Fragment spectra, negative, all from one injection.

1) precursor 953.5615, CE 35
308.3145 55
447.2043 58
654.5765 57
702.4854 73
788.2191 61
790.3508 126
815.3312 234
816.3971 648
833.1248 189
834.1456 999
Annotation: Tentative composition C46H87N2O14P2-. Another ion of the same compound would help confirm this. Some main peaks are unassigned, so the spectrum may be mixed. RT = 79.8 min

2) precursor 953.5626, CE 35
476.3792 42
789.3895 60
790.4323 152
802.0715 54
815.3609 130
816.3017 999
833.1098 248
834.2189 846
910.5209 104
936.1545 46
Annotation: Tentative composition C46H87N2O14P2-. Another ion of the same compound would help confirm this. Some main peaks are unassigned, so the spectrum may be mixed. RT = 79.8 min

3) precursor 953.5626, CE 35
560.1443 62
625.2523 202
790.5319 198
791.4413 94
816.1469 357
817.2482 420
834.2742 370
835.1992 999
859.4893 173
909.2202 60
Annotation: Tentative composition C46H87N2O14P2-. Another ion of the same compound would help confirm this. Some main peaks are unassigned, so the spectrum may be mixed. RT = 79.8 min

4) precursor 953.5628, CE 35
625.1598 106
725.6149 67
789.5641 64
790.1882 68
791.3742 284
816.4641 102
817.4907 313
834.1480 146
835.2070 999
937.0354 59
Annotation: Tentative composition C46H87N2O14P2-. Another ion of the same compound would help confirm this. Some main peaks are unassigned, so the spectrum may be mixed. RT = 79.9 min

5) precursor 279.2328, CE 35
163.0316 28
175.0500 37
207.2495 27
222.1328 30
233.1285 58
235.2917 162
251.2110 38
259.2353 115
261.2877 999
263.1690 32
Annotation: Tentative composition C18H31O2-. Some main peaks are unassigned, so the spectrum may be mixed. RT = 79.9 min

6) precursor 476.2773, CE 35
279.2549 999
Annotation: Composition C23H43NO7P-; not identified further. This scan alone may not settle the call. RT = 80.0 min

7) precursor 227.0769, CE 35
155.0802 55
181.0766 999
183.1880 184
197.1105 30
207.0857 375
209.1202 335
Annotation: Tentative composition C7H15O8-. Some main peaks are unassigned, so the spectrum may be mixed. RT = 80.0 min

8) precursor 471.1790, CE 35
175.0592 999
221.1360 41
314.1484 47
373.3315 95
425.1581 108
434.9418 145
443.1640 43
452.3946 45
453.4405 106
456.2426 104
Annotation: Not annotated. RT = 80.1 min

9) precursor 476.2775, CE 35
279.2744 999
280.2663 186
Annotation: Composition C23H43NO7P-; not identified further. This scan alone may not settle the call. RT = 80.1 min

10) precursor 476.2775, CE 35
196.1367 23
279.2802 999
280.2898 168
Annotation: Composition C23H43NO7P-; not identified further. This scan alone may not settle the call. RT = 80.2 min

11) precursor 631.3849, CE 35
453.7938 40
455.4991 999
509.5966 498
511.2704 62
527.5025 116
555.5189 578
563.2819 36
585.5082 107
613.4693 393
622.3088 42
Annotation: Tentative composition C36H55O9-. Another ion of the same compound would help confirm this. Some main peaks are unassigned, so the spectrum may be mixed. RT = 80.2 min

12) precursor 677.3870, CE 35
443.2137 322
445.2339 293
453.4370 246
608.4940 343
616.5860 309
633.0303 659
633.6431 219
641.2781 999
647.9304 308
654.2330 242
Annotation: Tentative composition C37H57O11-. This scan alone may not settle the call. Some main peaks are unassigned, so the spectrum may be mixed. RT = 80.2 min

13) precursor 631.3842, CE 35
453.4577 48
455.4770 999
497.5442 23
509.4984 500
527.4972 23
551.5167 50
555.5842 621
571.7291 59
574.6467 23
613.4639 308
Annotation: Tentative composition C36H55O9-. Another ion of the same compound would help confirm this. Some main peaks are unassigned, so the spectrum may be mixed. RT = 80.3 min

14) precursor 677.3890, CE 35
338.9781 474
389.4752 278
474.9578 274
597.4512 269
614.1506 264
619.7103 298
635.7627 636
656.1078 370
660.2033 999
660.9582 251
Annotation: Tentative composition C37H57O11-. This scan alone may not settle the call. Some main peaks are unassigned, so the spectrum may be mixed. RT = 80.4 min

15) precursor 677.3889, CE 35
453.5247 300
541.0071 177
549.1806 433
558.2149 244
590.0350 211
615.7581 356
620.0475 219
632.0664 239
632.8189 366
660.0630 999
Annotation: Tentative composition C37H57O11-. This scan alone may not settle the call. Some main peaks are unassigned, so the spectrum may be mixed. RT = 80.4 min

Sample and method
Listed for the study as a whole: Petroselinum crispum, blank sample
MS platform: LTQ-FT (Thermo Fisher Scientific)
Sample metadata: tissue: root; cultivar: Paramount; treatment: cultivation shelf grown; organism: Petroselinum crispum
Dataset: LC-MS analysis of parsley
Repository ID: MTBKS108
